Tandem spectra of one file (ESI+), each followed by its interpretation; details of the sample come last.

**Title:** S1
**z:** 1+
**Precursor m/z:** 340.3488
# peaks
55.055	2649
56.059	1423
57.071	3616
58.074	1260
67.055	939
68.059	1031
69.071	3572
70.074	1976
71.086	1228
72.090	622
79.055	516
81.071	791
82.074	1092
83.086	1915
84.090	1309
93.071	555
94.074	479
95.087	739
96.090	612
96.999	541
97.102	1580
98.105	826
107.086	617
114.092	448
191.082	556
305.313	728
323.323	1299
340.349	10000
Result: Likely the lipid FA 22:1 amide (C22H43NO, [M+H]+). The selected precursor is its M+2 isotope peak. RT 14.1 min.

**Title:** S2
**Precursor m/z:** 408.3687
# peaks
55.055	488 [C4H7+]
57.071	5801 [C4H9+]
67.879	434
67.883	512
69.071	449 [C5H9+]
71.086	3481 [C5H11+]
85.102	1470 [C6H13+]
89.060	6978
133.086	1317
195.123	885 [C8H19O5+]
391.342	10000 [C22H47O5+ loss of NH3]
408.363	747
Result: Tentatively 2-[2-[2-(2-tetradecoxyethoxy)ethoxy]ethoxy]ethanol, CCCCCCCCCCCCCCOCCOCCOCCOCCO or a related isomer (C22H46O5, [M+NH4]+). Class: Organooxygen compounds. RT 14.2 min.
Candidates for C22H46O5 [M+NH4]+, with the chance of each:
  2-[2-[2-(2-tetradecoxyethoxy)ethoxy]ethoxy]ethanol, CCCCCCCCCCCCCCOCCOCCOCCOCCO 0.66
  something else 0.34

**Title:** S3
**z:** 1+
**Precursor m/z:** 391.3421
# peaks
55.055	595 [C4H7+]
57.071	8330 [C4H9+]
69.071	367 [C5H9+]
71.086	4414 [C5H11+]
85.102	1754 [C6H13+]
89.061	8467
107.956	377
114.145	481
130.087	616
133.086	2556
144.973	389
167.037	367
177.112	571
181.842	421
195.123	4133 [C8H19O5+]
209.110	381
270.990	487
323.213	403
350.267	977
391.342	10000 [C22H47O5+ (precursor)]
Result: Tentatively 2-[2-[2-(2-tetradecoxyethoxy)ethoxy]ethoxy]ethanol, CCCCCCCCCCCCCCOCCOCCOCCOCCO or a related isomer (C22H46O5, [M+H]+). Class: Organooxygen compounds. RT 14.3 min.
Candidates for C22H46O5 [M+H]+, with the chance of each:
  2-[2-[2-(2-tetradecoxyethoxy)ethoxy]ethoxy]ethanol, CCCCCCCCCCCCCCOCCOCCOCCOCCO 0.63
  something else 0.37

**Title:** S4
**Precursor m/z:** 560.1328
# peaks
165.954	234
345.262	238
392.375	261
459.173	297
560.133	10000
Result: Best ion formula, uncertain: C25H29Cl2N3NaO6+. RT 14.4 min.

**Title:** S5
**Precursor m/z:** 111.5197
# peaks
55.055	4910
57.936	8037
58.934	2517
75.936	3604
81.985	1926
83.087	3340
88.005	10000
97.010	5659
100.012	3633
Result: No confident formula. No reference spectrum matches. RT 15.6 min.

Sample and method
Species: Mus musculus
Instrument: Q Exactive
Preparation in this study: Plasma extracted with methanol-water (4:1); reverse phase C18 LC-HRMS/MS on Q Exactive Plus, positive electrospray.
Sample: strain: C57Bl/6j; extract: methanol-water (4:1); treatment: prebiotic; method: C18 positive, Q Exactive Plus; material: blood plasma; health: healthy
Project: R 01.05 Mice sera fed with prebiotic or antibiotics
Tags: C57Bl/6, Mice, plasma
MassIVE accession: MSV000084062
